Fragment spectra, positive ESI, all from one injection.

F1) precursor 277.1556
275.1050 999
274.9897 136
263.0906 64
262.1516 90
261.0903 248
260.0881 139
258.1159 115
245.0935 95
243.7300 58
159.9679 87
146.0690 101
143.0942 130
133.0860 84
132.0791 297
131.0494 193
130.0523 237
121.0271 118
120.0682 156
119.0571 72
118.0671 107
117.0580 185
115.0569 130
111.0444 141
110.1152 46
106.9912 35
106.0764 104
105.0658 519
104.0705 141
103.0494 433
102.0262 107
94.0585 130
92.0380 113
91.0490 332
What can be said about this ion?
By mass alone: 105.0658 C3H9N2O2+, 104.0705 C4H10NO2+, 103.0494 C3H7N2O2+. No confident formula. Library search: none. Observed at 663 s.

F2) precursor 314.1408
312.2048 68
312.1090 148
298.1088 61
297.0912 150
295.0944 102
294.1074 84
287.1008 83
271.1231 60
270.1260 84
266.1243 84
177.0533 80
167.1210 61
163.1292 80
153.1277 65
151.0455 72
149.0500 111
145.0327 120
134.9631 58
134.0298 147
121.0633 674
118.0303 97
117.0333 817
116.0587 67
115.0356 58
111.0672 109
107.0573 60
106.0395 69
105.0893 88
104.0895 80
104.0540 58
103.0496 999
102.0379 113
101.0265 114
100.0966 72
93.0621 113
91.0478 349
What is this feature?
By mass alone: 106.0395 C5H4N3+, 103.0496 C3H7N2O2+. No confident formula. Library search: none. Observed at 668 s.

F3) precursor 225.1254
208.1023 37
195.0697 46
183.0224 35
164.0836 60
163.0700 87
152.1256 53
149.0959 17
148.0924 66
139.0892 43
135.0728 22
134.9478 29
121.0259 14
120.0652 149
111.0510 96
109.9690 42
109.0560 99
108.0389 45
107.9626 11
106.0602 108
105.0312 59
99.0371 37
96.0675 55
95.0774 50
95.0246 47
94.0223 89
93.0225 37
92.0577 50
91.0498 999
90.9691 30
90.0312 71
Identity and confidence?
By mass alone: 120.0652 C4H10NO3+. Candidate ion formulas, none certain: C11H17N2O3+ (score 0.26, explains 44%). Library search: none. Observed at 693 s.

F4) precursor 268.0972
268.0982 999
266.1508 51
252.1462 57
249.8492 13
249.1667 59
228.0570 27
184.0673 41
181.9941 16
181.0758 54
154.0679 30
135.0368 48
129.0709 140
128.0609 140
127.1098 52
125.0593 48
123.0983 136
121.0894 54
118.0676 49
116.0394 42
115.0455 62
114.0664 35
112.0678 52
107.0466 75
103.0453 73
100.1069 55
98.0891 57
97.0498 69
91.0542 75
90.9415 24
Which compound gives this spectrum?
Tentative composition C16H14NO3+. Observed at 696 s.

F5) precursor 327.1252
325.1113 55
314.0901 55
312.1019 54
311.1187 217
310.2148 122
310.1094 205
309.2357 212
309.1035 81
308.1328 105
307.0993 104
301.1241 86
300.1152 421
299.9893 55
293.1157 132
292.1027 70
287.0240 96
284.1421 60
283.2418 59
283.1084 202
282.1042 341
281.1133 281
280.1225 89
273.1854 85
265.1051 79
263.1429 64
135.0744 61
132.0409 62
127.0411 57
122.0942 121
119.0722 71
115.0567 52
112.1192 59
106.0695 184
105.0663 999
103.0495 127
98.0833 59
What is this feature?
Precursor loses HCN to 300.1152, CH3NO to 282.1042. By mass alone: 103.0495 C3H7N2O2+. Candidate ion formulas, none certain: C18H20N2O2P+ (score 0.12, explains 41%). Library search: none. Observed at 660 s.

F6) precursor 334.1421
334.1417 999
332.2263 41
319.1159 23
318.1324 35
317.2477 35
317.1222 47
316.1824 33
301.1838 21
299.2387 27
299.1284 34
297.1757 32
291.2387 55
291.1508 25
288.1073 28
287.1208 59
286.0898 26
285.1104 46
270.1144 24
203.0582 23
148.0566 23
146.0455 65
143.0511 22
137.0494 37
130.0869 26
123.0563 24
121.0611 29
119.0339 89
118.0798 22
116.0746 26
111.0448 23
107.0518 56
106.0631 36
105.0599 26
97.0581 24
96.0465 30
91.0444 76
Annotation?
By mass alone: 130.0869 C6H12NO2+, 111.0448 C6H7O2+. No confident formula. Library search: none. Observed at 680 s.

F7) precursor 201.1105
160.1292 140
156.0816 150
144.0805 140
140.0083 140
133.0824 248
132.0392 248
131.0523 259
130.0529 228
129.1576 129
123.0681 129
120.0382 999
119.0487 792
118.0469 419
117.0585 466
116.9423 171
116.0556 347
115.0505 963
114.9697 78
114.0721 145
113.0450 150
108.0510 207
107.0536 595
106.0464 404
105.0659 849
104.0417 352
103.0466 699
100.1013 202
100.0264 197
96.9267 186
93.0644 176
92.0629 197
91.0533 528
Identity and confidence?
No confident formula. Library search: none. Observed at 713 s.

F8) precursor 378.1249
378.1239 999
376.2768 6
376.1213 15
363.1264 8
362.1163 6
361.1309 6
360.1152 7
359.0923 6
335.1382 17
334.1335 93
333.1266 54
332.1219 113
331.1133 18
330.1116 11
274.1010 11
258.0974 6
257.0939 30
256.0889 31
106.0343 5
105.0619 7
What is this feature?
Precursor loses CO2 to 334.1335. Candidate ion formulas, none certain: C21H17FN3O3+ (score 0.69, explains 65%); C14H25N3O5PS+ (score 0.15, explains 68%); C19H21N3NaO2S+ (score 0.12, explains 64%). Top candidate: [M+H]+ of C21H16FN3O3. Assuming C21H17FN3O3+: fragments: 360.1152 C21H15FN3O2+, 334.1335 C20H17FN3O+, 332.1219 C20H15FN3O+, 330.1116 C21H16NO3+, 257.0939 C14H13N2O3+. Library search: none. Observed at 677 s.

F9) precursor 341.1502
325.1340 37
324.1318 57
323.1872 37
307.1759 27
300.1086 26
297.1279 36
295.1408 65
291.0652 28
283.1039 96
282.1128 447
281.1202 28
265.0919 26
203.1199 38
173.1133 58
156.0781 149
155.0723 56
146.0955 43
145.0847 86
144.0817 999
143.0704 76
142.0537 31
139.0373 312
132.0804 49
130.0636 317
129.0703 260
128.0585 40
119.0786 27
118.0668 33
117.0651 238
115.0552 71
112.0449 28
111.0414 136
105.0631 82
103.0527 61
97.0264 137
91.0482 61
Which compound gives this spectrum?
Ion C19H21N2O4+, likely [M+H]+ of C19H20N2O4; structure open. Observed at 716 s.
Fragment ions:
- 115.0552 C9H7+
- 117.0651 C4H9N2O2+
- 129.0703 C10H9+
- 132.0804 C9H10N+
- 143.0704 C7H11O3+
- 144.0817 C10H10N+
- 282.1128 C17H16NO3+ (C2H5NO lost)

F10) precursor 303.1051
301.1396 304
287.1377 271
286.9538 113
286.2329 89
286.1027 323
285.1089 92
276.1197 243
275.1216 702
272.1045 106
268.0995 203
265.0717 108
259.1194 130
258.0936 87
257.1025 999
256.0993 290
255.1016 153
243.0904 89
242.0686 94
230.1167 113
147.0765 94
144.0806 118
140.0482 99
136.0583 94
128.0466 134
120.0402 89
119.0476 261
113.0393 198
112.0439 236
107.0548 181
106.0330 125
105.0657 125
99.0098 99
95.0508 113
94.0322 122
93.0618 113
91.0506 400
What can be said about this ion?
Precursor loses CH4S to 255.1016. By mass alone: 147.0765 C5H11N2O3+, 113.0393 C9H5+, 105.0657 C3H9N2O2+. No confident formula. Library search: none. Observed at 705 s.

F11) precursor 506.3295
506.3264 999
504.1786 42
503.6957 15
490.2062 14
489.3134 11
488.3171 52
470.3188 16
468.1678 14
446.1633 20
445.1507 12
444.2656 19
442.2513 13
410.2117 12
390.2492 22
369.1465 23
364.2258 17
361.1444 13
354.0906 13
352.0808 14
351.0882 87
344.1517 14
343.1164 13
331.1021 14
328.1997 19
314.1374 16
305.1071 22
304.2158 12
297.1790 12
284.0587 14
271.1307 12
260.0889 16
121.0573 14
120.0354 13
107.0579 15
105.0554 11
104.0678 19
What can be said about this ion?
Precursor loses H2O to 488.3171. By mass alone: 105.0554 C4H9O3+. No confident formula. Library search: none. Observed at 678 s.

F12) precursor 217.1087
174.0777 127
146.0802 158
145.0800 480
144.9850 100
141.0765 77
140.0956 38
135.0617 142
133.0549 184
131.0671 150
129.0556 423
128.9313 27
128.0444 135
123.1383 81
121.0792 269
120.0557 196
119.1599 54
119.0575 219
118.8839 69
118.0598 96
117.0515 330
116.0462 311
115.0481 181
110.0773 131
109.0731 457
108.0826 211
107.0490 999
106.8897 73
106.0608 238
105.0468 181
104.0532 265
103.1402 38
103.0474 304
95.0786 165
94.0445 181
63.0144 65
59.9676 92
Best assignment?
By mass alone: 129.0556 C6H9O3+. No confident formula. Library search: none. Observed at 660 s.

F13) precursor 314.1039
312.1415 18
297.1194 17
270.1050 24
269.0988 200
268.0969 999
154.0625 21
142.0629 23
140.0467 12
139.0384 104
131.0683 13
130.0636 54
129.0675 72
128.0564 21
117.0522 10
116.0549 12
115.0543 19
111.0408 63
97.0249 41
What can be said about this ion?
Tentative composition C17H16NO5+. Observed at 698 s.
Fragment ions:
- 139.0384 C7H7O3+
- 268.0969 C16H14NO3+ (CH2O2 lost)

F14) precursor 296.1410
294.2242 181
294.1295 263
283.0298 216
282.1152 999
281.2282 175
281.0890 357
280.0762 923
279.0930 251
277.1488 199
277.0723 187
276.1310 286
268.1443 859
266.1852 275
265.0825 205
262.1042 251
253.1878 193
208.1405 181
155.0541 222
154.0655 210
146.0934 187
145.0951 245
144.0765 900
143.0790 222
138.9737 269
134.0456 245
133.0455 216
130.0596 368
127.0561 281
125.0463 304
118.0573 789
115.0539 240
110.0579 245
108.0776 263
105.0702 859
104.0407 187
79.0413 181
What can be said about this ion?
Precursor loses CO to 268.1443. By mass alone: 144.0765 C5H10N3O2+, 115.0539 C9H7+, 105.0702 C8H9+. No confident formula. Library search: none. Observed at 694 s.

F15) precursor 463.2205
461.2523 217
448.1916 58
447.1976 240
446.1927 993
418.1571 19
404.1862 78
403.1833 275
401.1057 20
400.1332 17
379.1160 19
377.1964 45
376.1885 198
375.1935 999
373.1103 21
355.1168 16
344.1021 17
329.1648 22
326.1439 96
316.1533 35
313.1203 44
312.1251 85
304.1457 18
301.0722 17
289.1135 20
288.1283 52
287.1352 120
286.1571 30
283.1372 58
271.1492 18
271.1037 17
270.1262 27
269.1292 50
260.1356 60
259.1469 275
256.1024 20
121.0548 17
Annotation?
Precursor loses NH3 to 446.1927. No confident formula. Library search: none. Observed at 687 s.

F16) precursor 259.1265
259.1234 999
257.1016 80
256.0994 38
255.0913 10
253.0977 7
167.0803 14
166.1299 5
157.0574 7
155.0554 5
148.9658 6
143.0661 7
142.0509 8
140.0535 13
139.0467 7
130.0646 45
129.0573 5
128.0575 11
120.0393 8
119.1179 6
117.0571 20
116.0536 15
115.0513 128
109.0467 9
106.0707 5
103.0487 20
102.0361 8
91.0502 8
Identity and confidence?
By mass alone: 119.1179 C5H15N2O+. No confident formula. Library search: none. Observed at 710 s.

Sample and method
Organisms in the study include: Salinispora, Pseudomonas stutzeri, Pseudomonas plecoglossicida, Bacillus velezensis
Acquired on: micrOTOF-Q II
Preparation in this study: Cultivation in A1 liquid medium, ethyl acetate extraction, LC-MS on micrOTOF-Q II.
Material: culture extract
Medium: A1 liquid medium
Extract: ethyl acetate
Project: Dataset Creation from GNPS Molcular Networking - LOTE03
Tags: Marine, Bacteria
Accession: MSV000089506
